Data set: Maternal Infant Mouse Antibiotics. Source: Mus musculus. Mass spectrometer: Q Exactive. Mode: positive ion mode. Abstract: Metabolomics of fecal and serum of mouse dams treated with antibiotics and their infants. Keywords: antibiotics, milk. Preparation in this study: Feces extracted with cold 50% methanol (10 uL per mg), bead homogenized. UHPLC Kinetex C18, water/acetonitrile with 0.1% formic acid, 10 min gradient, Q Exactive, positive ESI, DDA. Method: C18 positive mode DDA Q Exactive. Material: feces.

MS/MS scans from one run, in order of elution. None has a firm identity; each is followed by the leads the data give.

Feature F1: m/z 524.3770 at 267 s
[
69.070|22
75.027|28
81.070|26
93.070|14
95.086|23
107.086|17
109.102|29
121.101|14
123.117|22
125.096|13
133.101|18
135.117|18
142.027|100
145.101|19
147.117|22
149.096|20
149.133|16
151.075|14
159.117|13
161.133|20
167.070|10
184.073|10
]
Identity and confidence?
By mass alone: 147.117 C11H15+, 123.117 C9H15+, 109.102 C8H13+, 95.086 C7H11+, 81.070 C6H9+. Tentative formulas, best first: C30H54NO4S+ (100% of fragment height). If right, neutral C30H53NO4S, [M+H]+. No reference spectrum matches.

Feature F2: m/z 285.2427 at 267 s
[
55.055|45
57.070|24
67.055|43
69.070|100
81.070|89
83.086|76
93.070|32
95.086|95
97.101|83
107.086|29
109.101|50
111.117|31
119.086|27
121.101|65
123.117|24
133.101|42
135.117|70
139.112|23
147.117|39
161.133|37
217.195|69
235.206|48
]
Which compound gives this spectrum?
The ion is C17H33O3+. Class: Fatty Acyls. (p = 1.00)

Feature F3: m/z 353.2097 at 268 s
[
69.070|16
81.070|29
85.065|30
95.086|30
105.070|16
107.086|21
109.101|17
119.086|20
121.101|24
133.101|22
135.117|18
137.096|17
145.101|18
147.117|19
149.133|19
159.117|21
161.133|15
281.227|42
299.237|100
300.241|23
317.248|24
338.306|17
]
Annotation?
By mass alone: 159.117 C12H15+, 133.101 C10H13+, 95.086 C7H11+, 85.065 C5H9O+, 81.070 C6H9+. No formula scored well. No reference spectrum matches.

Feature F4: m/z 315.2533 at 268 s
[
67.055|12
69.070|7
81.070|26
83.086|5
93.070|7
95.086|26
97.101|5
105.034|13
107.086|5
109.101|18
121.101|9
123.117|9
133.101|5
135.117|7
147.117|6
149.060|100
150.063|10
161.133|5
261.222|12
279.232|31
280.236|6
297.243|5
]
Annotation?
Mass differences fit 2 H2O to 279.232, 3 H2O to 261.222. Likely formula C18H34O4 ([M+H]+, ion C18H35O4+). Class: Fatty Acyls. (p = 0.77)

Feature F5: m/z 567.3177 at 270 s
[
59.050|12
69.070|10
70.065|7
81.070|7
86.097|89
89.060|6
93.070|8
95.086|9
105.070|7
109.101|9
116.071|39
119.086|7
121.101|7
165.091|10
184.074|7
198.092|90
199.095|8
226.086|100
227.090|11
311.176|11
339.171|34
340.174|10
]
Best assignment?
By mass alone: 165.091 C10H13O2+, 116.071 C5H10NO2+, 86.097 C5H12N+, 69.070 C5H9+, 59.050 C3H7O+. No formula scored well. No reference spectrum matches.

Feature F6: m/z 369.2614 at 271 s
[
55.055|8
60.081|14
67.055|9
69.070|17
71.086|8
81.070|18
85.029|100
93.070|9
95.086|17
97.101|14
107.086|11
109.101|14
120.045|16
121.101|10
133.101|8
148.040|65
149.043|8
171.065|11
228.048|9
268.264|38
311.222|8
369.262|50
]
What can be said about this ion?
Best ion formula, uncertain: C19H38NaO5+. (p = 0.54)

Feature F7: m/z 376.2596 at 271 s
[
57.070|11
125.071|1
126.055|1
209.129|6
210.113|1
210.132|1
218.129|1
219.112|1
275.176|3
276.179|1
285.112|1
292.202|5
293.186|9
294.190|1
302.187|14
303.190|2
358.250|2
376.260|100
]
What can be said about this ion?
Mass differences fit H2O to 358.250. Likely CC(C)(C)C(=O)Nc1cc(NC(=O)C(C)(C)C)cc(NC(=O)C(C)(C)C)c1 (C21H33N3O3, [M+H]+). Class: Benzene and substituted derivatives. (p = 0.76).
Possible structures for C21H33N3O3 [M+H]+ (probability): CC(C)(C)C(=O)Nc1cc(NC(=O)C(C)(C)C)cc(NC(=O)C(C)(C)C)c1 (0.76); none of these (0.24)

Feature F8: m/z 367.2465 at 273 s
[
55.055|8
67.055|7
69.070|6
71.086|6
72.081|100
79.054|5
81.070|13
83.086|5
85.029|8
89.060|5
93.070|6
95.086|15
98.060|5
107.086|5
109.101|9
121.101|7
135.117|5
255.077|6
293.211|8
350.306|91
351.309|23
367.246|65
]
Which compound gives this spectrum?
Best ion formula, uncertain: C19H36NaO5+. This scan alone may not settle the call.
